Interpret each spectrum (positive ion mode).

{"title": 1, "pepmass": 603.4225, "chargeState": "1+", "peak_list": {"67.054": [8, "C5H7+"], "69.070": [7, "C5H9+"], "81.070": [12, "C6H9+"], "83.085": [7, "C6H11+"], "93.070": [5, "C7H9+"], "95.049": [6, "C6H7O+"], "95.085": [11, "C7H11+"], "107.085": [5, "C8H11+"], "109.065": [16, "C7H9O+"], "109.101": [5, "C8H13+"], "121.101": 5, "137.059": [39, "C8H9O2+"], "165.127": [21, "C11H17O+"], "275.200": [11, "C18H27O2+"], "293.210": [100, "C18H29O3+"], "294.214": 12, "335.218": 6, "415.319": [9, "C27H43O3+"]}}
Call: Ion formula probably C36H59O7+. Retention 546 s.

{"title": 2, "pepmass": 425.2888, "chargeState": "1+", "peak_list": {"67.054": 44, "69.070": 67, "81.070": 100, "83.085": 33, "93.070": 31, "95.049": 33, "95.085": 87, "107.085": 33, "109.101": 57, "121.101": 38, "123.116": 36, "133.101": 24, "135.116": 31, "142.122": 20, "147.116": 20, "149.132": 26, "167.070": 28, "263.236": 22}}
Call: Precursor loses C6H10O5 to 263.236. Small ions: 167.070 C9H11O3+, 149.132 C11H17+, 147.116 C11H15+, 142.122 C8H16NO+, 135.116 C10H15+, 123.116 C9H15+, 109.101 C8H13+, 107.085 C8H11+, 95.085 C7H11+, 95.049 C6H7O+, 93.070 C7H9+, 83.085 C6H11+, 81.070 C6H9+, 69.070 C5H9+, 67.054 C5H7+. Retention 556 s.

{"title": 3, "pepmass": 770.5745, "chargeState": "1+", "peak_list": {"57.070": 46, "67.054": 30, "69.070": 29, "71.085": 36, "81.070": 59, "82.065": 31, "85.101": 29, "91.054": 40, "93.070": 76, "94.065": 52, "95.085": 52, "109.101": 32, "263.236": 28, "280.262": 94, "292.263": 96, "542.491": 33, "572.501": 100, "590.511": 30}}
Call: Precursor loses C6H12O6 to 590.511. Small ions: 109.101 C8H13+, 95.085 C7H11+, 94.065 C6H8N+, 93.070 C7H9+, 91.054 C7H7+, 85.101 C6H13+, 82.065 C5H8N+, 81.070 C6H9+, 71.085 C5H11+, 69.070 C5H9+, 67.054 C5H7+, 57.070 C4H9+. Commonly read as 91.054 (benzyl or tropylium), though other structures fit. Retention 559 s.

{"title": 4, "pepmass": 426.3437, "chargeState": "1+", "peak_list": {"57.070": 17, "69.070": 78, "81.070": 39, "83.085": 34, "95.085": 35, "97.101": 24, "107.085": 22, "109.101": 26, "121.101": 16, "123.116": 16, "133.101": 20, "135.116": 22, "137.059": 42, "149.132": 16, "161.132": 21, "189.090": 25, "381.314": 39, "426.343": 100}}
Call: Small ions: 161.132 C12H17+, 149.132 C11H17+, 137.059 C8H9O2+, 135.116 C10H15+, 123.116 C9H15+, 109.101 C8H13+, 107.085 C8H11+, 97.101 C7H13+, 95.085 C7H11+, 83.085 C6H11+, 81.070 C6H9+, 69.070 C5H9+, 57.070 C4H9+. Retention 547 s.

{"title": 5, "pepmass": 606.4727, "chargeState": "1+", "peak_list": {"67.054": [15, "C5H7+"], "81.033": [19, "C5H5O+"], "81.070": [24, "C6H9+"], "95.085": [20, "C7H11+"], "109.065": [14, "C7H9O+"], "109.101": [13, "C8H13+"], "135.080": [15, "C9H11O+"], "137.059": [23, "C8H9O2+"], "149.096": [16, "C10H13O+"], "177.090": [54, "C11H13O2+"], "177.127": [38, "C12H17O+"], "195.101": [63, "C11H15O3+"], "207.099": 14, "273.184": [18, "C18H25O2+"], "291.195": [100, "C18H27O3+"], "293.210": [21, "C18H29O3+"], "295.226": [26, "C18H31O3+"], "309.207": [23, "C21H27NO+•"]}}
Call: Ion formula probably C36H64NO6+. A better scan would help confirm this. Retention 558 s.

{"title": 6, "pepmass": 589.4422, "chargeState": "1+", "peak_list": {"67.054": [8, "C5H7+"], "69.070": [5, "C5H9+"], "71.085": [4, "C5H11+"], "81.070": [11, "C6H9+"], "83.085": [5, "C6H11+"], "93.070": [6, "C7H9+"], "95.085": [11, "C7H11+"], "107.085": [5, "C8H11+"], "109.101": [6, "C8H13+"], "137.060": [5, "C8H9O2+"], "277.216": [7, "C18H29O2+"], "293.210": [15, "C18H29O3+"], "294.214": 4, "315.192": 4, "333.203": 36, "334.235": 6, "335.218": 4, "589.443": [100, "C36H61O6+ (precursor)"]}}
Call: Composition C36H61O6+; not identified further. A better scan would help confirm this. Retention 541 s.

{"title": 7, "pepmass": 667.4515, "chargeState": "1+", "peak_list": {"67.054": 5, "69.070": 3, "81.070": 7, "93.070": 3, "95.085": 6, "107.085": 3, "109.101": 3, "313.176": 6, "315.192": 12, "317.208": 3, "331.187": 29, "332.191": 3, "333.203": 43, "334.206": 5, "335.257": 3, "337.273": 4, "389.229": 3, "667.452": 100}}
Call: Small ions: 109.101 C8H13+, 107.085 C8H11+, 95.085 C7H11+, 93.070 C7H9+, 81.070 C6H9+, 69.070 C5H9+, 67.054 C5H7+. Retention 550 s.

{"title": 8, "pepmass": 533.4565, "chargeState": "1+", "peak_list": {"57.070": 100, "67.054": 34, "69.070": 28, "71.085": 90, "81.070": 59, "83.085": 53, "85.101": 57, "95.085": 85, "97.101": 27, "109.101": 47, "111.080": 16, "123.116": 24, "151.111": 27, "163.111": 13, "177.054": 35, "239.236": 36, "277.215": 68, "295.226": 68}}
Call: Small ions: 163.111 C11H15O+, 151.111 C10H15O+, 123.116 C9H15+, 111.080 C7H11O+, 109.101 C8H13+, 97.101 C7H13+, 95.085 C7H11+, 85.101 C6H13+, 83.085 C6H11+, 81.070 C6H9+, 71.085 C5H11+, 69.070 C5H9+, 67.054 C5H7+, 57.070 C4H9+. Retention 558 s.

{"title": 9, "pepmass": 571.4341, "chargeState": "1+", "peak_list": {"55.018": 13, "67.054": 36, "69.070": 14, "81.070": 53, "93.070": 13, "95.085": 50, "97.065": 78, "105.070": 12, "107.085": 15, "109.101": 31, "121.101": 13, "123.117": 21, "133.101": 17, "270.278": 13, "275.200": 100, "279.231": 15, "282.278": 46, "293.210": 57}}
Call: Ranked ion formulas (unconfirmed): C36H59O5+ (score 0.89, explains 90%). Under C36H59O5+: main product ions: 293.210 C18H29O3+, 279.231 C18H31O2+, 275.200 C18H27O2+, 123.117 C9H15+, 109.101 C8H13+, 107.085 C8H11+, 105.070 C8H9+, 97.065 C6H9O+, 95.085 C7H11+, 93.070 C7H9+, 81.070 C6H9+, 69.070 C5H9+, 67.054 C5H7+, 55.018 C3H3O+. Retention 557 s.

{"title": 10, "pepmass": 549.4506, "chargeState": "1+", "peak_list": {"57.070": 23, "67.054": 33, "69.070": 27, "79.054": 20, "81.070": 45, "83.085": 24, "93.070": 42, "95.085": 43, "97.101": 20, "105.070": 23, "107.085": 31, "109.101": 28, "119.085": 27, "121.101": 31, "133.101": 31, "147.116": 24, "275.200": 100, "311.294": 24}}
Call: Ranked ion formulas (unconfirmed): C34H61O5+ (score 0.77, explains 100%). Under C34H61O5+: assigned ions: 311.294 C20H39O2+, 275.200 C18H27O2+, 147.116 C11H15+, 119.085 C9H11+, 109.101 C8H13+, 107.085 C8H11+, 105.070 C8H9+, 97.101 C7H13+, 95.085 C7H11+, 93.070 C7H9+, 83.085 C6H11+, 81.070 C6H9+, 79.054 C6H7+, 69.070 C5H9+, 67.054 C5H7+, 57.070 C4H9+. Retention 546 s.

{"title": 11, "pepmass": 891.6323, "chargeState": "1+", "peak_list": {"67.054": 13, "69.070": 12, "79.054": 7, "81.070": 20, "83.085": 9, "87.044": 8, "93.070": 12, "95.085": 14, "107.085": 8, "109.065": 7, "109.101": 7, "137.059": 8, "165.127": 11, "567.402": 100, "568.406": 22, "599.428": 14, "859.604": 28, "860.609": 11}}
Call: Small ions: 165.127 C11H17O+, 137.059 C8H9O2+, 109.101 C8H13+, 109.065 C7H9O+, 107.085 C8H11+, 95.085 C7H11+, 93.070 C7H9+, 87.044 C4H7O2+, 83.085 C6H11+, 81.070 C6H9+, 79.054 C6H7+, 69.070 C5H9+, 67.054 C5H7+. Retention 541 s.

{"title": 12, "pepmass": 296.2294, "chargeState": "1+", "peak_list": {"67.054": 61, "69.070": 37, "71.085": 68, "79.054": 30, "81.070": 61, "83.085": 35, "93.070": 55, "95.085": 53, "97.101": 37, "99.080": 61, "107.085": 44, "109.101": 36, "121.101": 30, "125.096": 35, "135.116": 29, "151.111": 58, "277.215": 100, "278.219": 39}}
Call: Composition C18H31O3+; not identified further. The selected precursor is its M+1 isotope peak. Retention 533 s.

{"title": 13, "pepmass": 636.4579, "chargeState": "1+", "peak_list": {"306.278": [4, "C20H36NO+"], "313.177": [26, "C18H26NaO3+"], "331.187": [80, "C18H28NaO4+"], "332.190": 8, "333.202": [7, "C18H30NaO4+"], "636.458": [100, "C38H63NNaO5+ (precursor)"]}}
Call: Ion formula probably C38H63NNaO5+. Another ion of the same compound would help confirm this. Retention 538 s.

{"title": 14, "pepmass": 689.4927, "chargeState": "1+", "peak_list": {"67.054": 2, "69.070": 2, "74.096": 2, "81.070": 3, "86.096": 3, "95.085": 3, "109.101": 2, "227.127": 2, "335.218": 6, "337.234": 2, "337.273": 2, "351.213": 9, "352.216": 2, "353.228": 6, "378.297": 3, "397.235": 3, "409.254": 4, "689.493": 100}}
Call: Small ions: 109.101 C8H13+, 95.085 C7H11+, 86.096 C5H12N+, 81.070 C6H9+, 74.096 C4H12N+, 69.070 C5H9+, 67.054 C5H7+. Commonly read as 86.096 (leucine or isoleucine immonium), though other structures fit. Retention 548 s.

{"title": 15, "pepmass": 611.4256, "chargeState": "1+", "peak_list": {"315.192": [17, "C18H28NaO3+"], "333.202": [100, "C18H30NaO4+"], "334.206": 10, "611.424": [7, "C36H60NaO6+ (precursor)"]}}
Call: Ion formula probably C36H60NaO6+. A better scan would help confirm this. Retention 532 s.

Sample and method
Organism: Alternaria
Acquired on: Q Exactive
Preparation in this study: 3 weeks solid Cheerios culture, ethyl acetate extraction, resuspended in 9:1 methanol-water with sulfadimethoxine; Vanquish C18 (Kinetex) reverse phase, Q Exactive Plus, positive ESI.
Sample: time: 3 weeks; extract: ethyl acetate; method: C18 reverse phase, positive ESI, Q Exactive; material: fungal culture extract
Project: Chemical and Genetic Fungal Diversity
Tags: LCMS, ALTERNARIA
Accession: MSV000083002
